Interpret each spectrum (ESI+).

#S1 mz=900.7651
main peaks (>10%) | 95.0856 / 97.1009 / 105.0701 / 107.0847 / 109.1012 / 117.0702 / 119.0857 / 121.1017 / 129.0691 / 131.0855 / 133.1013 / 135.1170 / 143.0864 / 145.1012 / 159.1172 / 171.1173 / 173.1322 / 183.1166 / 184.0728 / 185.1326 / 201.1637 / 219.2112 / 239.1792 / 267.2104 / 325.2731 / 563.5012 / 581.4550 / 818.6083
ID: Fragments with one fitting formula: 173.1322 C13H17+, 135.1170 C10H15+, 133.1013 C10H13+, 131.0855 C10H11+, 109.1012 C8H13+, 105.0701 C8H9+, 97.1009 C7H13+, 95.0856 C7H11+. Formula: undetermined. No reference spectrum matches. The spectrum may be mixed. Retention 19.5 min. CE 30.

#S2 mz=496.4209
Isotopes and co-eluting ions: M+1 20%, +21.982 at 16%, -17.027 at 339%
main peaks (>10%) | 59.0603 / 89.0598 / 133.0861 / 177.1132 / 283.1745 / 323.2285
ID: Likely formula C26H54O7 ([M+NH4]+, ion C26H58NO7+). (p = 0.90). Retention 19.5 min. CE 30.
Ranked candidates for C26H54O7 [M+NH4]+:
0.30 3,6,9,12,15,18-Hexaoxadotriacontan-1-ol, CCCCCCCCCCCCCCOCCOCCOCCOCCOCCOCCO
0.07 CCCCCCCCCCCCC(C)OCCOCCOCCOCCOCCOCCO (in silico)
0.63 other

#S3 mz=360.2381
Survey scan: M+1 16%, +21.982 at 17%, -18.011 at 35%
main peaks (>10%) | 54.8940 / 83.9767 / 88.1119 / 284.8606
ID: Ion formula probably C18H34NO6+. A better scan would help confirm this. (p = 0.86). Retention 19.5 min. CE 30.

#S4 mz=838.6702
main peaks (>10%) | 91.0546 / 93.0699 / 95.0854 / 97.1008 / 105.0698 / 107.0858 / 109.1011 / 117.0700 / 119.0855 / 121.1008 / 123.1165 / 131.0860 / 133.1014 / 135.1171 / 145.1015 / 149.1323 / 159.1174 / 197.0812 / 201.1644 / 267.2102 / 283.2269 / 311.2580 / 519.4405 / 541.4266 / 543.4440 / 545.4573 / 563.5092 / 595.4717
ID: Fragments with one fitting formula: 135.1171 C10H15+, 133.1014 C10H13+, 121.1008 C9H13+, 119.0855 C9H11+, 109.1011 C8H13+, 107.0858 C8H11+, 95.0854 C7H11+, 93.0699 C7H9+. Formula: undetermined. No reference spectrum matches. The spectrum may be mixed. Retention 19.5 min. CE 30.

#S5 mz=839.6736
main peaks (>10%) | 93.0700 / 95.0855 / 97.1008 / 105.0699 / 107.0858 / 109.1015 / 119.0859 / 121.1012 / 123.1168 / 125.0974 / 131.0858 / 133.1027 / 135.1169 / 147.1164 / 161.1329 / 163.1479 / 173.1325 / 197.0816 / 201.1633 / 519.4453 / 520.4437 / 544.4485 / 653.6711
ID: Fragments with one fitting formula: 163.1479 C12H19+, 135.1169 C10H15+, 123.1168 C9H15+, 121.1012 C9H13+, 107.0858 C8H11+, 97.1008 C7H13+, 95.0855 C7H11+, 93.0700 C7H9+. Formula: undetermined. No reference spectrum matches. The spectrum may be mixed. Retention 19.5 min. CE 30.

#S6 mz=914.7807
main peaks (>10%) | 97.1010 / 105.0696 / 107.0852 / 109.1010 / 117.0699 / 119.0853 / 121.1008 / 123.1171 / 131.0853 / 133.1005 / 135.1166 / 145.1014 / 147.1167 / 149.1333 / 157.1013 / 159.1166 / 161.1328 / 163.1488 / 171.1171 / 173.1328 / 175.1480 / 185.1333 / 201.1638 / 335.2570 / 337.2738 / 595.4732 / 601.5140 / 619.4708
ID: Ion formula probably C57H104NO7+. The spectrum may be mixed. Retention 19.5 min. CE 30.

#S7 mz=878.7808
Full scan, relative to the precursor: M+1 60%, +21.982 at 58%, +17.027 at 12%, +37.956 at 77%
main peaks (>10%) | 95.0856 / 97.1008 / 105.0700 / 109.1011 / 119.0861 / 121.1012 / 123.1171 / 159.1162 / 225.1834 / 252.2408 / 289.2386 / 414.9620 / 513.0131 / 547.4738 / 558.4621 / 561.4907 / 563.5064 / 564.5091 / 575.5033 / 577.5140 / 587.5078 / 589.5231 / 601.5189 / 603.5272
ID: Ion formula probably C54H104NO7+. (p = 0.75). Retention 19.5 min. CE 30.

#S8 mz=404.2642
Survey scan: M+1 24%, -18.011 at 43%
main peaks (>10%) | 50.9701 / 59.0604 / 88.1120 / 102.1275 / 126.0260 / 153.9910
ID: Ion formula probably C20H38NO7+. A better scan would help confirm this. (p = 0.83). Retention 19.5 min. CE 30.

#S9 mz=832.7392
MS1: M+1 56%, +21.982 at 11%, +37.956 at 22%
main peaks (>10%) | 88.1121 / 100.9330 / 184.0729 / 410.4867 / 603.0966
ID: Ion formula probably C52H98NO6+. (p = 0.72). Retention 19.5 min. CE 30.

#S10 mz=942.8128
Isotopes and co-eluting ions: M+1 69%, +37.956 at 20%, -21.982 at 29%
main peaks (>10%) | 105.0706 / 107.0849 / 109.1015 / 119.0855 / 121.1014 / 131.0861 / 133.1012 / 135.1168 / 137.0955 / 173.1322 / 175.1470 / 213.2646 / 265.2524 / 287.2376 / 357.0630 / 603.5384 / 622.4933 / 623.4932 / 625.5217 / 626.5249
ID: Ion formula C59H108NO7+; adduct and structure open. (p = 0.98). Retention 19.5 min. CE 30.

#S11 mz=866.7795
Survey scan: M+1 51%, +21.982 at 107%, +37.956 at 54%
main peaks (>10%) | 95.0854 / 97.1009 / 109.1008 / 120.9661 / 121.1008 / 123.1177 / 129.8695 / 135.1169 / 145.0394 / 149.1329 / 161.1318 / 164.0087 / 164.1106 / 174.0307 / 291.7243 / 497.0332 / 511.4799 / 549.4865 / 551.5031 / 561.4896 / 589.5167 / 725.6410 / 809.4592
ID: Fragments with one fitting formula: 161.1318 C12H17+, 135.1169 C10H15+, 121.1008 C9H13+, 109.1008 C8H13+, 97.1009 C7H13+, 95.0854 C7H11+. Formula: undetermined. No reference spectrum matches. Retention 19.5 min. CE 30.

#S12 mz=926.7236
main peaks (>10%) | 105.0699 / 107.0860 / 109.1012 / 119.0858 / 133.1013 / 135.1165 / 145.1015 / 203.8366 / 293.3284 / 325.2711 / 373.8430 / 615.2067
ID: Ion formula probably C60H96NO6+. The spectrum may be mixed. Retention 19.5 min. CE 30.

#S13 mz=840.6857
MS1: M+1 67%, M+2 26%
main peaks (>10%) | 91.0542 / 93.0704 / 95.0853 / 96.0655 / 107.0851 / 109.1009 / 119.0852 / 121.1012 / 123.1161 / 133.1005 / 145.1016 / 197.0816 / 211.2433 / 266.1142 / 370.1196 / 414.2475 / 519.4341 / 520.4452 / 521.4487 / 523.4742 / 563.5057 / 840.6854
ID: Fragments with one fitting formula: 133.1005 C10H13+, 121.1012 C9H13+, 119.0852 C9H11+, 109.1009 C8H13+, 107.0851 C8H11+, 95.0853 C7H11+, 91.0542 C7H7+. Formula: undetermined. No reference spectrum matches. Retention 19.6 min. CE 30.

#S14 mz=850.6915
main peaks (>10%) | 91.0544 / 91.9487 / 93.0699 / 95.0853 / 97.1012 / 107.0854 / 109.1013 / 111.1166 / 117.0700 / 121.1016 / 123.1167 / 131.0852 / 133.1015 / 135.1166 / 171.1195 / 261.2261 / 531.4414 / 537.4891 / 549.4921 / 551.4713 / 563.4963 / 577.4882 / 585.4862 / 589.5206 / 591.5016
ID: Ion formula probably C54H92NO6+. Likely class: Glycerolipids. (p = 0.74) The spectrum may be mixed. Retention 19.6 min. CE 30.

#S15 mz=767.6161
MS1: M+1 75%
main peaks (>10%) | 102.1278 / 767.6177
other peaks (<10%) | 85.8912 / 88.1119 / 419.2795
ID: Ion formula C47H84NaO6+; adduct and structure open. A better scan would help confirm this. Retention 19.6 min. CE 30.

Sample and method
Species: Caenorhabditis elegans
Instrument: Thermo Orbitrap ID-X Tribrid
This injection: time: day 1 adult; material: whole worms (day 1 adults); method: positive mode lipidomics, C18; genotype: wild type; medium: NGM plates with OP50, 51 mM NaCl; chromatography: Reversed phase; Thermo Accucore Vanquish C18+ UHPLC (100 x 2.1mm, 1.5um)
Project: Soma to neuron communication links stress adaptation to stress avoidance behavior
